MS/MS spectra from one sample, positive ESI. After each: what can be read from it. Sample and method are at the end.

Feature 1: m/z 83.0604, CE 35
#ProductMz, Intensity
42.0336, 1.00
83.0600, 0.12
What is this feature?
Composition C4H7N2+; not identified further. Estimated probability 0.99. tR 421 s.
Peak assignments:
83.0600 C4H7N2+ precursor
42.0336 C2H4N+

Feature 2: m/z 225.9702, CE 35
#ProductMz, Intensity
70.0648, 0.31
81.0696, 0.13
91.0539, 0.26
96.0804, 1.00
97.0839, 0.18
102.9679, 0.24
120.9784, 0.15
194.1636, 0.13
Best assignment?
Unassigned. tR 419 s.

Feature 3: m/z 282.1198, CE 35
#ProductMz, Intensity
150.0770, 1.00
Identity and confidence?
Composition C11H16N5O4+; not identified further. Class: Purine nucleosides. This scan alone may not settle the call. Estimated probability 0.96. tR 422 s.
Peak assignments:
150.0770 C6H8N5+

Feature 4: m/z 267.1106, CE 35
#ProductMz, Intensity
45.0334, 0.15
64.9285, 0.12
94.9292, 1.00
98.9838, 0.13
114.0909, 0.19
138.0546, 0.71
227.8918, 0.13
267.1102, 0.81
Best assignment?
Composition C11H20KN2O3+; not identified further. Another ion of the same compound would help confirm this. tR 418 s.

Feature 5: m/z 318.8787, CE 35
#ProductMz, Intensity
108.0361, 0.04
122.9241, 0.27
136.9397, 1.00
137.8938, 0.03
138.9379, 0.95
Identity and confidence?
Likely inorganic or metal-containing ion. Estimated probability 0.80. The spectrum may be mixed. tR 416 s.

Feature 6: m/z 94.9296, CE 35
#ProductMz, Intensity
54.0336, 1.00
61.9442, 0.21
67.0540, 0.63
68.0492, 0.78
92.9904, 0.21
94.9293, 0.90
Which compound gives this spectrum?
No confident match or formula. tR 420 s.

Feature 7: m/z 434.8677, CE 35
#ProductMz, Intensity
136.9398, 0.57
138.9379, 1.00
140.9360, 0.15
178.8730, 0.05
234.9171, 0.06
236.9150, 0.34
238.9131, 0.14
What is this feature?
Likely inorganic or metal-containing ion. Estimated probability 0.80. tR 415 s.

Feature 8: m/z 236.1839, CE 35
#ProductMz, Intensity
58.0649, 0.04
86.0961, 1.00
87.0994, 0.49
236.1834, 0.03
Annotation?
Likely formula C14H22N2O ([M+H]+, ion C14H23N2O+). The selected precursor is its M+1 isotope peak. Estimated probability 0.92. The spectrum may be mixed. tR 419 s.

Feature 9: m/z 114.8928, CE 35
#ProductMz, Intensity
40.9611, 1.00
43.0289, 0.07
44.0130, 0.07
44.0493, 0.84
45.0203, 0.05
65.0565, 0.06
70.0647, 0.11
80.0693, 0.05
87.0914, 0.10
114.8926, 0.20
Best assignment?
Unassigned. tR 417 s.

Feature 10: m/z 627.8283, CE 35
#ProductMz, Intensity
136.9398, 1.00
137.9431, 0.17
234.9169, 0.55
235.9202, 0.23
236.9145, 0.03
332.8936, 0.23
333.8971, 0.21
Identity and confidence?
Likely inorganic or metal-containing ion. Estimated probability 0.80. tR 415 s.

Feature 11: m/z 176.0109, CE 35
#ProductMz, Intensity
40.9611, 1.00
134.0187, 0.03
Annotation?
Composition C7H7KNO2+; not identified further. Another ion of the same compound would help confirm this. Some main peaks are unassigned, so the spectrum may be mixed. tR 418 s.

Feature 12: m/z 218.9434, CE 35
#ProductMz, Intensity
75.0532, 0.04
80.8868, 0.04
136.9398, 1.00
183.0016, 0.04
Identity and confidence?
Likely inorganic or metal-containing ion. Estimated probability 0.65. tR 418 s.

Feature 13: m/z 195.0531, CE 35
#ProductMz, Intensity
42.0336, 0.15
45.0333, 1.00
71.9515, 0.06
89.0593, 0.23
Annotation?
Likely formula C7H12N2O2 ([M+K]+, ion C7H12KN2O2+). Class: Carboxylic acids and derivatives. Another ion of the same compound would help confirm this. Estimated probability 0.84. tR 421 s.
Peak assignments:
45.0333 C2H5O+
42.0336 C2H4N+

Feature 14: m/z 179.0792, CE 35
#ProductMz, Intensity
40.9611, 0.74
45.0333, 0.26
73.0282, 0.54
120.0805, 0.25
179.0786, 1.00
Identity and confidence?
Composition C7H12N2NaO2+; not identified further. Another ion of the same compound would help confirm this. tR 423 s.

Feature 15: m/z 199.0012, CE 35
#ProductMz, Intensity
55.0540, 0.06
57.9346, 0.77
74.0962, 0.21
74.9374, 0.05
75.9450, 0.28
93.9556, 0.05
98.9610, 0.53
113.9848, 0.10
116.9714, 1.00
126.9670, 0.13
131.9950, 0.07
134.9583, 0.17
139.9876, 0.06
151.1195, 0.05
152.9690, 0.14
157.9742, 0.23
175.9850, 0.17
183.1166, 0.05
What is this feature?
Likely inorganic or metal-containing ion. Estimated probability 0.80. tR 424 s.

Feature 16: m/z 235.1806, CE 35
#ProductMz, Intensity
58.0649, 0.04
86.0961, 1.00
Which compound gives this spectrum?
Likely formula C14H22N2O ([M+H]+, ion C14H23N2O+). Estimated probability 0.99. tR 423 s.
Peak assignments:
86.0961 C5H12N+

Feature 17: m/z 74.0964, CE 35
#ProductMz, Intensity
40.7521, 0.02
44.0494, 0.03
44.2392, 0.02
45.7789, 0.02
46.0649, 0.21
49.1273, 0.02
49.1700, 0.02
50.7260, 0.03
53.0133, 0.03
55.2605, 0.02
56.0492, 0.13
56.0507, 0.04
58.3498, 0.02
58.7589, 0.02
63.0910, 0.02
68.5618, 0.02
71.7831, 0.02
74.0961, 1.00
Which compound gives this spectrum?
Composition C4H12N+; not identified further. tR 419 s.

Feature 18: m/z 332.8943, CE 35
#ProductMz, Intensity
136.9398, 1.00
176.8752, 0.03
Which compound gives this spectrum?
Likely inorganic or metal-containing ion. Estimated probability 0.65. tR 419 s.

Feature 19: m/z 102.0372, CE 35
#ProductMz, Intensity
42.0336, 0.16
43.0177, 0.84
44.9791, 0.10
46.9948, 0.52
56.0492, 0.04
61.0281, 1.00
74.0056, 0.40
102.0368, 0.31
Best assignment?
Mass differences fit C2H4 to 74.0056. By mass alone: 42.0336 C2H4N+. tR 420 s.

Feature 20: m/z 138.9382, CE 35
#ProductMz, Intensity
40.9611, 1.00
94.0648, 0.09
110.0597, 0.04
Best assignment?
Mass differences fit H3PO4 to 40.9611. tR 417 s.

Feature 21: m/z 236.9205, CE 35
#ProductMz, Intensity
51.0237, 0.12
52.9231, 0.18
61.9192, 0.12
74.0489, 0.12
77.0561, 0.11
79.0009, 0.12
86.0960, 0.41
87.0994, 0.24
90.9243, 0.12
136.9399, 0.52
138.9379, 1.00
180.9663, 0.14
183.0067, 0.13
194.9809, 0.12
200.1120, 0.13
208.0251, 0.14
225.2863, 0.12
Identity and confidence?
Likely inorganic or metal-containing ion. Estimated probability 0.80. tR 416 s.

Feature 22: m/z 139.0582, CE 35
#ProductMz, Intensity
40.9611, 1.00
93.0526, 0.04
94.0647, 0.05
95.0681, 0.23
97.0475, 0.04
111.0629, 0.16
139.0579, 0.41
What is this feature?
Composition C7H8NO2+; not identified further. The selected precursor is its M+1 isotope peak. The spectrum may be mixed. tR 419 s.

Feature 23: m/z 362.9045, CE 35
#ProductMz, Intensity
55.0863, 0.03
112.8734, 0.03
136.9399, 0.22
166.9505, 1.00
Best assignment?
Likely inorganic or metal-containing ion. Estimated probability 0.65. tR 416 s.

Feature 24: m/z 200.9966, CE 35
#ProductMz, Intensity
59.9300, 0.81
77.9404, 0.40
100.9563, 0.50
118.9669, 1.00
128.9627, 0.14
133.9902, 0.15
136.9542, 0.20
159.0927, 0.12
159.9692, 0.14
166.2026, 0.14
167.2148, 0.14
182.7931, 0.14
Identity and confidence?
Likely inorganic or metal-containing ion. Estimated probability 0.80. tR 425 s.

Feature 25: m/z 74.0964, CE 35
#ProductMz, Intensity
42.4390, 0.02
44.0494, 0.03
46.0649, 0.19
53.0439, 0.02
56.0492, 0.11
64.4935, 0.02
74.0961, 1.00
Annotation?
Composition C4H12N+; not identified further. Class: Organonitrogen compounds. Estimated probability 1.00. tR 424 s.
Peak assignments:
74.0961 C4H12N+ precursor
46.0649 C2H8N+
44.0494 C2H6N+

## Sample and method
Organism or sample type: Homo sapiens
Instrument: Thermo Orbitrap Fusion Lumos Tribrid
This injection: time: day 28 after CAR T infusion; material: bone marrow serum; clinical group: leukemia, long-term responder to CD19 CAR T therapy; method: HILIC positive; treatment: CD19 CAR T cell therapy; sample source: Bone marrow serum
Study: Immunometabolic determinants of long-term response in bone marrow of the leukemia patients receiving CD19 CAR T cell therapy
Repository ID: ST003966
